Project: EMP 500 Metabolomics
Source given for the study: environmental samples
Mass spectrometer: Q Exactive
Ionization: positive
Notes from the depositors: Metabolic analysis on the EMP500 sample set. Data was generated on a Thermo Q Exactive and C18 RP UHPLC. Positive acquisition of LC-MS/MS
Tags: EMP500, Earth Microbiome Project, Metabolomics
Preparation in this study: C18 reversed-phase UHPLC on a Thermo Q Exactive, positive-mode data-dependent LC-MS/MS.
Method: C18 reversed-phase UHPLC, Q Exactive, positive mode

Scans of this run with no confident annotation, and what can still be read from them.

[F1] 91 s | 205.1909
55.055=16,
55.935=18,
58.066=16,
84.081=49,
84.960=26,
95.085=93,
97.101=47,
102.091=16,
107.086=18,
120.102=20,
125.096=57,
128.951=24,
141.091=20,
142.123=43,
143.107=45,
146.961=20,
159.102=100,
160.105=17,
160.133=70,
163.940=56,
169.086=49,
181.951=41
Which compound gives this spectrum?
Tentative composition C10H25N2O2+. This ion alone may not settle the call.

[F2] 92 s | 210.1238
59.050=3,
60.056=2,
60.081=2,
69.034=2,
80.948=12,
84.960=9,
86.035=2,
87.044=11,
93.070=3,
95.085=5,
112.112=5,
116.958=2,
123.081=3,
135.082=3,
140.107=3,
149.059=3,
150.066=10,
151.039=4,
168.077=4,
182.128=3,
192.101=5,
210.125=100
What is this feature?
Losses from the precursor: CO to 182.128, C3H6 to 168.077. Fragments with one fitting formula: 140.107 C8H14NO+, 123.081 C8H11O+, 112.112 C7H14N+, 95.085 C7H11+, 93.070 C7H9+, 87.044 C4H7O2+, 69.034 C4H5O+, 60.081 C3H10N+, 59.050 C3H7O+.

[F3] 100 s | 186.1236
55.935=8,
60.056=100,
71.086=13 = C5H11+,
81.070=6 = C6H9+,
84.960=10,
85.065=6 = C5H9O+,
86.060=10 = C4H8NO+,
95.086=6 = C7H11+,
99.080=9 = C6H11O+,
105.935=4,
116.107=5 = C6H14NO+,
123.080=16,
123.117=10,
123.945=6,
128.951=5,
146.962=4,
151.075=7,
158.129=11 = C7H16N3O+,
163.940=9,
168.102=5,
181.951=6,
186.124=24 = C8H16N3O2+ (precursor)
Identity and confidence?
C8H16N3O2+; most likely C8H15N3O2 as [M+H]+. No structure assigned.

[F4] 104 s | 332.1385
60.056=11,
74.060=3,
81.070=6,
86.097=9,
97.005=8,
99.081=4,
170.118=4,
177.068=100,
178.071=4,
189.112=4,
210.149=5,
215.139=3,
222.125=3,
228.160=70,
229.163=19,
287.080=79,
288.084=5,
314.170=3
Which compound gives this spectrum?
Losses from the precursor: C2H7N to 287.080. Fragments with one fitting formula: 86.097 C5H12N+, 81.070 C6H9+.

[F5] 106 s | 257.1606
60.056=4,
70.065=1,
72.081=1,
85.051=3,
86.097=2 = C5H12N+,
98.071=21 = C4H8N3+,
100.051=1,
116.071=2 = C5H10NO2+,
151.073=4,
154.123=4 = C9H16NO+,
165.089=6 = C8H11N3O+•,
172.133=11 = C9H18NO2+,
173.137=2,
195.099=1,
196.145=31 = C10H18N3O+,
197.148=2,
214.156=3 = C10H20N3O2+,
221.140=2,
239.151=3 = C11H19N4O2+,
257.161=100 = C11H21N4O3+ (precursor)
Identity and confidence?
Tentative composition C11H21N4O3+. The call may need more than this one scan.

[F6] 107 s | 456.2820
60.056=4,
68.050=5 = C4H6N+,
69.034=4,
70.065=27 = C4H8N+,
72.081=5 = C4H10N+,
84.044=5 = C4H6NO+,
86.060=54 = C4H8NO+,
86.097=5 = C5H12N+,
87.044=42 = C4H7O2+,
89.060=69,
102.055=11 = C4H8NO2+,
112.076=12 = C6H10NO+,
133.086=31,
177.113=6,
181.097=4 = C9H13N2O2+,
183.114=6 = C9H15N2O2+,
209.092=6 = C10H13N2O3+,
229.119=14 = C10H17N2O4+,
409.174=5,
411.221=22,
412.255=100 = C19H34N5O5+,
413.258=38
Best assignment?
C21H38N5O6+; most likely C21H37N5O6 as [M+H]+. No structure assigned. Class: Polypeptides. A better scan would help confirm this.

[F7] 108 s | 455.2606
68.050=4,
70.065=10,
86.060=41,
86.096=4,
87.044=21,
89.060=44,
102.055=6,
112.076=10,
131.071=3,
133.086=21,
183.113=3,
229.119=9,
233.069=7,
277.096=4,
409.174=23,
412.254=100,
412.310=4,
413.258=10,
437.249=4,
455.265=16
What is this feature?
Losses from the precursor: HNCO to 412.254. Fragments with one fitting formula: 133.086 C6H13O3+, 112.076 C6H10NO+, 102.055 C4H8NO2+, 89.060 C4H9O2+, 87.044 C4H7O2+, 86.060 C4H8NO+, 70.065 C4H8N+. Commonly read as 133.086 (polyethylene glycol unit), 89.060 (polyethylene glycol unit), though other structures fit. Ranked ion formulas (unconfirmed): C19H39N2O10+ 0.33.

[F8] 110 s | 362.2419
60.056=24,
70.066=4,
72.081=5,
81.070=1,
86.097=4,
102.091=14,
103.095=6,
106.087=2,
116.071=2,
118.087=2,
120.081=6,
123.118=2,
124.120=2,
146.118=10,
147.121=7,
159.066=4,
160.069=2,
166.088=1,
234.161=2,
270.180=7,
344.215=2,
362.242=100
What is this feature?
Fragments with one fitting formula: 146.118 C7H16NO2+, 123.118 C9H15+, 120.081 C8H10N+, 118.087 C5H12NO2+, 116.071 C5H10NO2+, 106.087 C4H12NO2+, 86.097 C5H12N+, 81.070 C6H9+, 72.081 C4H10N+, 70.066 C4H8N+. Commonly read as 120.081 (phenylalanine immonium), 86.097 (leucine or isoleucine immonium), 70.066 (proline immonium), though other structures fit.

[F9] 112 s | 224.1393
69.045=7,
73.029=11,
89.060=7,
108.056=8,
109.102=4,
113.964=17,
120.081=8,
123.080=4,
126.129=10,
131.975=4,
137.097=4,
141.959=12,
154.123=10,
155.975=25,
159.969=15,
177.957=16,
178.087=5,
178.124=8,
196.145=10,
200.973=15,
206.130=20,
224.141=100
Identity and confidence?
The ion is C11H18N3O2+. This ion alone may not settle the call.

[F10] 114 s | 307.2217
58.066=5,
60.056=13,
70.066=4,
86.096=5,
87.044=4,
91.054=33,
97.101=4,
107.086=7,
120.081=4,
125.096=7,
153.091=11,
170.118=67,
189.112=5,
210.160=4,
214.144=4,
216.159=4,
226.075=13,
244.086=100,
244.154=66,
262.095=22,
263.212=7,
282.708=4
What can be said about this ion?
Fragments with one fitting formula: 107.086 C8H11+, 91.054 C7H7+. Commonly read as 91.054 (benzyl or tropylium), though other structures fit.

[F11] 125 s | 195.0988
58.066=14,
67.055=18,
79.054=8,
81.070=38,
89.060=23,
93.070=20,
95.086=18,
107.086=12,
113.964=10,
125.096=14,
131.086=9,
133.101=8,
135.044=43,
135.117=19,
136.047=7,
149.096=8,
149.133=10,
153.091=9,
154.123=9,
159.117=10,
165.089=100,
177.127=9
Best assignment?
Losses from the precursor: CH2O to 165.089. Fragments with one fitting formula: 125.096 C8H13O+, 95.086 C7H11+, 89.060 C4H9O2+, 81.070 C6H9+, 67.055 C5H7+, 58.066 C3H8N+. Commonly read as 89.060 (polyethylene glycol unit), though other structures fit.

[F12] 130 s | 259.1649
57.070=9 = C4H9+,
60.056=22,
72.081=24 = C4H10N+,
81.070=8 = C6H9+,
85.065=12 = C5H9O+,
86.060=9 = C4H8NO+,
86.097=100 = C5H12N+,
95.049=7 = C6H7O+,
95.086=7 = C7H11+,
100.076=17 = C5H10NO+,
118.086=11 = C5H12NO2+,
132.066=22 = C5H10NO3+,
132.102=59 = C6H14NO2+,
154.123=12 = C9H16NO+,
161.133=7,
172.133=32 = C9H18NO2+,
189.128=12,
207.138=23,
223.145=9 = C12H19N2O2+,
224.165=15,
240.173=35,
241.176=10
What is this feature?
Tentative composition C12H23N2O4+.

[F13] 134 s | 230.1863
60.056=2,
69.070=3 = C5H9+,
81.070=1 = C6H9+,
83.086=1 = C6H11+,
93.070=1 = C7H9+,
95.085=1 = C7H11+,
97.065=1 = C6H9O+,
107.086=1 = C8H11+,
111.080=1 = C7H11O+,
131.002=1,
135.117=4 = C10H15+,
149.012=4,
153.127=5 = C10H17O+,
167.023=1,
167.155=2 = C10H19N2+,
170.118=1 = C9H16NO2+,
170.154=11 = C10H20NO+,
188.165=9 = C10H22NO2+,
195.149=10 = C11H19N2O+,
212.179=1,
213.160=4 = C11H21N2O2+,
230.186=100 = C11H24N3O2+ (precursor)
Annotation?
[M+H]+ of C11H23N3O2, probably 10-(diaminomethylideneamino)decanoic acid, NC(N)=NCCCCCCCCCC(=O)O.
Ranked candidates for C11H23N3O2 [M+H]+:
10-(diaminomethylideneamino)decanoic acid, NC(N)=NCCCCCCCCCC(=O)O: 0.72
something else: 0.28

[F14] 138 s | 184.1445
55.055=4 = C4H7+,
57.034=4,
69.034=20 = C4H5O+,
81.070=5 = C6H9+,
83.049=5 = C5H7O+,
84.960=37,
85.029=3,
95.086=4,
102.970=10,
113.964=15,
114.128=100 = C7H16N+,
115.131=4,
116.972=4,
117.980=9,
120.981=3,
123.080=4,
131.974=7,
139.112=4,
143.997=8,
156.150=10 = C8H18N3+,
162.007=6,
184.145=61 = C9H18N3O+ (precursor)
Annotation?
Tentative composition C9H18N3O+.
Ranked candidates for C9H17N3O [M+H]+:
CCCCCC1C(=O)N=C(N)N1C (in silico): 0.12
something else: 0.88

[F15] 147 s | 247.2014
57.070=6 = C4H9+,
69.070=13 = C5H9+,
71.086=5 = C5H11+,
81.070=5 = C6H9+,
83.086=4,
88.076=40 = C4H10NO+,
95.085=4,
97.102=5 = C7H13+,
107.086=6 = C8H11+,
115.075=16 = C6H11O2+,
124.087=54,
125.096=12 = C8H13O+,
133.100=4 = C10H13+,
134.081=31 = C5H12NO3+,
135.081=6 = C9H11O+,
153.091=5,
170.118=100 = C9H16NO2+,
171.122=6,
185.052=6,
202.144=27 = C10H20NO3+,
203.128=12,
229.098=13
Identity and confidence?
Tentative composition C12H27N2O3+.
